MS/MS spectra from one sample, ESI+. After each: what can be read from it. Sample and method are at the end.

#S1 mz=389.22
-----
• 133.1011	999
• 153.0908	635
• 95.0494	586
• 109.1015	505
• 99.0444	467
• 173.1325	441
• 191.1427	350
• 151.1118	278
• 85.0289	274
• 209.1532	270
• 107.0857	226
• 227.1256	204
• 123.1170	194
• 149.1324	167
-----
Low-mass fragments fit 173.1325 C13H17+, 151.1118 C10H15O+, 149.1324 C11H17+, 133.1011 C10H13+, 123.1170 C9H15+, 109.1015 C8H13+, 107.0857 C8H11+, 99.0444 C5H7O2+, 95.0494 C6H7O+, 85.0289 C4H5O2+. Retention time: 1.4 min.

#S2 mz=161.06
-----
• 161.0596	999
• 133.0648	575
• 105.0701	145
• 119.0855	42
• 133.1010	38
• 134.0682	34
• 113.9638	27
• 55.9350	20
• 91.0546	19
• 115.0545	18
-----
Low-mass fragments fit 105.0701 C8H9+. Retention time: 1.5 min.

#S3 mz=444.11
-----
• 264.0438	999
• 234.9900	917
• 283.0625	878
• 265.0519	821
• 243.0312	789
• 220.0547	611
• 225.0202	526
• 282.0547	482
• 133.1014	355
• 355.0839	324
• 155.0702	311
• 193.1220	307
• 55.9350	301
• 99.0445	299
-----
Low-mass fragments fit 155.0702 C8H11O3+, 133.1014 C10H13+, 99.0445 C5H7O2+. Retention time: 1.4 min.

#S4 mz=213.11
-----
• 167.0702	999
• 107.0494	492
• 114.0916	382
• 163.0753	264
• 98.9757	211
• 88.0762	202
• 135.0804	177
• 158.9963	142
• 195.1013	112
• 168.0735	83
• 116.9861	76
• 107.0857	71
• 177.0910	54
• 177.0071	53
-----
Low-mass fragments fit 88.0762 C4H10NO+. Retention time: 1.6 min.

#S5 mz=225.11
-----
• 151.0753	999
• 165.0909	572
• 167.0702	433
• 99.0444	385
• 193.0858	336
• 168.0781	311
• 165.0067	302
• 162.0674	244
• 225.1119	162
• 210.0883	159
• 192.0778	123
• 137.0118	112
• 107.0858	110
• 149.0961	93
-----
Low-mass fragments fit 99.0444 C5H7O2+. Retention time: 1.6 min.

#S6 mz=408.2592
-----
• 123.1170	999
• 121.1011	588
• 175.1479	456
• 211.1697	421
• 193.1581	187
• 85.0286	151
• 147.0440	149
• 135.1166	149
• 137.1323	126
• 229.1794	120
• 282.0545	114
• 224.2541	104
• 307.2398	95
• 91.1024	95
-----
Low-mass fragments fit 137.1323 C10H17+, 123.1170 C9H15+, 85.0286 C4H5O2+. Retention time: 1.7 min.

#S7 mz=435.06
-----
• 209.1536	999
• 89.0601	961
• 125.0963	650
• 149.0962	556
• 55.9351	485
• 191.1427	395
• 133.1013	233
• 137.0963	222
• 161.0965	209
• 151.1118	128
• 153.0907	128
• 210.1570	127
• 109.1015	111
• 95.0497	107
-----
Low-mass fragments fit 151.1118 C10H15O+, 149.0962 C10H13O+, 137.0963 C9H13O+, 133.1013 C10H13+, 125.0963 C8H13O+, 109.1015 C8H13+, 95.0497 C6H7O+, 89.0601 C4H9O2+. Often a marker: 89.0601 (polyethylene glycol unit); isomers are possible. Retention time: 1.7 min.

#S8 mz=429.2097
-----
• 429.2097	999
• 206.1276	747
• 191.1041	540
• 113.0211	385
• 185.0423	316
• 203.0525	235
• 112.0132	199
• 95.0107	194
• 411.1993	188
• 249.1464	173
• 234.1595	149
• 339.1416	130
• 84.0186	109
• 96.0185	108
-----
No annotation. Retention time: 1.7 min.

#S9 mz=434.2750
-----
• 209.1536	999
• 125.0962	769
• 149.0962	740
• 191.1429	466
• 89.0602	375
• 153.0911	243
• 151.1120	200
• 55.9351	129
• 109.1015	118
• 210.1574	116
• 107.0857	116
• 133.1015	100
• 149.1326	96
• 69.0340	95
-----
Low-mass fragments fit 151.1120 C10H15O+, 149.1326 C11H17+, 149.0962 C10H13O+, 133.1015 C10H13+, 125.0962 C8H13O+, 109.1015 C8H13+, 107.0857 C8H11+, 89.0602 C4H9O2+, 69.0340 C4H5O+. Often a marker: 89.0602 (polyethylene glycol unit); isomers are possible. Retention time: 1.7 min.

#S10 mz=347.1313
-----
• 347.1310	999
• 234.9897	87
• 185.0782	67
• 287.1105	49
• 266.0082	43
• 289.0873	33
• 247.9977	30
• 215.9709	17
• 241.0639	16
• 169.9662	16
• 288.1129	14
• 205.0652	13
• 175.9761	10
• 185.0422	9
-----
No confident match or formula. Retention time: 1.3 min.

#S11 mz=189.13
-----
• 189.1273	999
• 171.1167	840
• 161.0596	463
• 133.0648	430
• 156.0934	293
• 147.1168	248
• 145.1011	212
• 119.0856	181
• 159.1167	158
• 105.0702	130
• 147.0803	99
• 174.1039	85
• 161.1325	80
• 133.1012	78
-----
No confident match or formula. Retention time: 1.6 min.

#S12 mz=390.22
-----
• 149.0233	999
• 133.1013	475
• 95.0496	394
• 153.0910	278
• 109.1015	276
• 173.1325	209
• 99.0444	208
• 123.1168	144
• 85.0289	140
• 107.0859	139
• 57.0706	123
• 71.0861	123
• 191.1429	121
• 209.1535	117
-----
Low-mass fragments fit 173.1325 C13H17+, 149.0233 C8H5O3+, 133.1013 C10H13+, 123.1168 C9H15+, 109.1015 C8H13+, 107.0859 C8H11+, 99.0444 C5H7O2+, 95.0496 C6H7O+, 85.0289 C4H5O2+, 71.0861 C5H11+. Often a marker: 149.0233 (phthalate); isomers are possible. Retention time: 1.5 min.

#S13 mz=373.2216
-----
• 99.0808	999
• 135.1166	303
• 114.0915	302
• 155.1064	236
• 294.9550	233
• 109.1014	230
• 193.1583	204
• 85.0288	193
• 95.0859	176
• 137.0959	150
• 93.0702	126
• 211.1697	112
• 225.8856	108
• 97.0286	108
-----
Low-mass fragments fit 137.0959 C9H13O+, 135.1166 C10H15+, 114.0915 C6H12NO+, 109.1014 C8H13+, 99.0808 C6H11O+, 97.0286 C5H5O2+, 95.0859 C7H11+, 93.0702 C7H9+, 85.0288 C4H5O2+. Retention time: 1.6 min.

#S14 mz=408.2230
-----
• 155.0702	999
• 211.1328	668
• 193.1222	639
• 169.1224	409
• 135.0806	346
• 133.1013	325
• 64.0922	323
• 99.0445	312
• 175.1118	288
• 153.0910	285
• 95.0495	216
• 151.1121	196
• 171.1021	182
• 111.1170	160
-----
Low-mass fragments fit 171.1021 C9H15O3+, 169.1224 C10H17O2+, 155.0702 C8H11O3+, 151.1121 C10H15O+, 135.0806 C9H11O+, 133.1013 C10H13+, 111.1170 C8H15+, 99.0445 C5H7O2+, 95.0495 C6H7O+. Retention time: 1.4 min.

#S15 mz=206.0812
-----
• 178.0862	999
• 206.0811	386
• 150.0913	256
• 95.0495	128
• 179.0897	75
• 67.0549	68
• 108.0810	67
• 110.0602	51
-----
Low-mass fragments fit 150.0913 C9H12NO+, 110.0602 C6H8NO+, 108.0810 C7H10N+, 95.0495 C6H7O+. Retention time: 1.5 min.

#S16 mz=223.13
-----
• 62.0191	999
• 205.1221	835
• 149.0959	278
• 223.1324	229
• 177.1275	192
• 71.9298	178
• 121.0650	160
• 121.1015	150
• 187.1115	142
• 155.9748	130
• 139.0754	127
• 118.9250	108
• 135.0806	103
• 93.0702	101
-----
Low-mass fragments fit 149.0959 C10H13O+. Retention time: 1.7 min.

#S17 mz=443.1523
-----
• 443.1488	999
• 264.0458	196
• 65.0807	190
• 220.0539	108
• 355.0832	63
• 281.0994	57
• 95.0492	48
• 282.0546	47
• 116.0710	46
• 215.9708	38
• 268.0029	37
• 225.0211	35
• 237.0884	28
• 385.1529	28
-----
Low-mass fragments fit 116.0710 C5H10NO2+, 95.0492 C6H7O+. Retention time: 1.3 min.

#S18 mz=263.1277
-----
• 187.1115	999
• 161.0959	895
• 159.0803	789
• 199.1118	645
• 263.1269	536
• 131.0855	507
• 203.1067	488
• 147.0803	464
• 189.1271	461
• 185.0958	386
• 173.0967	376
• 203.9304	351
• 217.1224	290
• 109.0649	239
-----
Low-mass fragments fit 161.0959 C11H13O+, 159.0803 C11H11O+, 147.0803 C10H11O+, 131.0855 C10H11+, 109.0649 C7H9O+. Retention time: 1.5 min.

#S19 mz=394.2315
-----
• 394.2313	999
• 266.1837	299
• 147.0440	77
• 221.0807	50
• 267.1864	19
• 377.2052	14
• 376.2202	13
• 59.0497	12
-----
No annotation. Retention time: 1.6 min.

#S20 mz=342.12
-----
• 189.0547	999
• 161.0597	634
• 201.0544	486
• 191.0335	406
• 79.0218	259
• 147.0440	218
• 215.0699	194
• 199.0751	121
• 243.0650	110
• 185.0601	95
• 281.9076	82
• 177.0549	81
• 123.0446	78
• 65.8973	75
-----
Low-mass fragments fit 123.0446 C7H7O2+. Retention time: 1.5 min.

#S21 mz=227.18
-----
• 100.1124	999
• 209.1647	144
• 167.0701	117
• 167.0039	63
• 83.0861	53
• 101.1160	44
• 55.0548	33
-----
Low-mass fragments fit 83.0861 C6H11+. Retention time: 1.3 min.

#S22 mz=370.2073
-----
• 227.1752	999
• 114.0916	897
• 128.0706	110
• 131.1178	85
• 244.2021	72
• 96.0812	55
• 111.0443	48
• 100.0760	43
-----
Low-mass fragments fit 131.1178 C6H15N2O+, 128.0706 C6H10NO2+, 114.0916 C6H12NO+, 96.0812 C6H10N+. Retention time: 1.3 min.

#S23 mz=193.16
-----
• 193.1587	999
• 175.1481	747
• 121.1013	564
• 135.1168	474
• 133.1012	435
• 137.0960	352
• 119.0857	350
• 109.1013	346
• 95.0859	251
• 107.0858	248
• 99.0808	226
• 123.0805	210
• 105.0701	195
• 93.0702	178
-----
Low-mass fragments fit 137.0960 C9H13O+, 135.1168 C10H15+, 133.1012 C10H13+, 123.0805 C8H11O+, 119.0857 C9H11+, 109.1013 C8H13+, 107.0858 C8H11+, 105.0701 C8H9+, 99.0808 C6H11O+, 95.0859 C7H11+, 93.0702 C7H9+. Retention time: 1.7 min.

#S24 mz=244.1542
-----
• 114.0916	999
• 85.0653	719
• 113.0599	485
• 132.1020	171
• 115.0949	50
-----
Low-mass fragments fit 132.1020 C6H14NO2+, 114.0916 C6H12NO+, 113.0599 C6H9O2+, 85.0653 C5H9O+. Retention time: 1.6 min.

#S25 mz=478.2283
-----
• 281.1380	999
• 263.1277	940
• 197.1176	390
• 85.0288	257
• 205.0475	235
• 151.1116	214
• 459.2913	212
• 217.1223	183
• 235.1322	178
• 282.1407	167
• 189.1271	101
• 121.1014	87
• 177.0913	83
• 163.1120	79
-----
Low-mass fragments fit 163.1120 C11H15O+, 151.1116 C10H15O+, 85.0288 C4H5O2+. Retention time: 1.8 min.

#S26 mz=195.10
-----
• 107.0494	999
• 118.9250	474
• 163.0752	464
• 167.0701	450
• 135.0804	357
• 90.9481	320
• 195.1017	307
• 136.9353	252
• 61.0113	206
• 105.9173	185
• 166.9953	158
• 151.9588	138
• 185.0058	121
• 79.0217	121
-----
Low-mass fragments fit 135.0804 C9H11O+, 107.0494 C7H7O+. Retention time: 1.6 min.

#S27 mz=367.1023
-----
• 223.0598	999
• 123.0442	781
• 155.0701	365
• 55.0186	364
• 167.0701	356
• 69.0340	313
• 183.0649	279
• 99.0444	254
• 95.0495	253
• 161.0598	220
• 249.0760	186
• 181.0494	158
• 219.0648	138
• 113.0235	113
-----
Low-mass fragments fit 155.0701 C8H11O3+, 123.0442 C7H7O2+, 113.0235 C5H5O3+, 99.0444 C5H7O2+, 95.0495 C6H7O+, 69.0340 C4H5O+. Retention time: 1.6 min.

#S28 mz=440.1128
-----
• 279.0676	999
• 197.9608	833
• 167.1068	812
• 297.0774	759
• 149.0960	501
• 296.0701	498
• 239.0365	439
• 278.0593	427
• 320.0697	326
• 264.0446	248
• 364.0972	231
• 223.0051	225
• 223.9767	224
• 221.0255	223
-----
Reads as iron adduct ion (FeC16H31NO7Cl+). Estimated probability 0.74. Retention time: 1.6 min.

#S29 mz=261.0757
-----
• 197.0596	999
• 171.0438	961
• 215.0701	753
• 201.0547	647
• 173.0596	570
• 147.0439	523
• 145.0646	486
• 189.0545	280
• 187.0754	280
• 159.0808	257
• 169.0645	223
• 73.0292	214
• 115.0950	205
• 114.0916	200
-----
Low-mass fragments fit 145.0646 C10H9O+, 114.0916 C6H12NO+. Retention time: 1.3 min.

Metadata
Species: Euphorbiaceae
Mass spectrometer: Q-Exactive Plus
Preparation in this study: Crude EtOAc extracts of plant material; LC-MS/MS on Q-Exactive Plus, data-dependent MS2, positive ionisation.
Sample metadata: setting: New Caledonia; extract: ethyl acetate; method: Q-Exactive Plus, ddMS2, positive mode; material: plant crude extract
Data set: New Caledonian Euphorbiaceae part2
Repository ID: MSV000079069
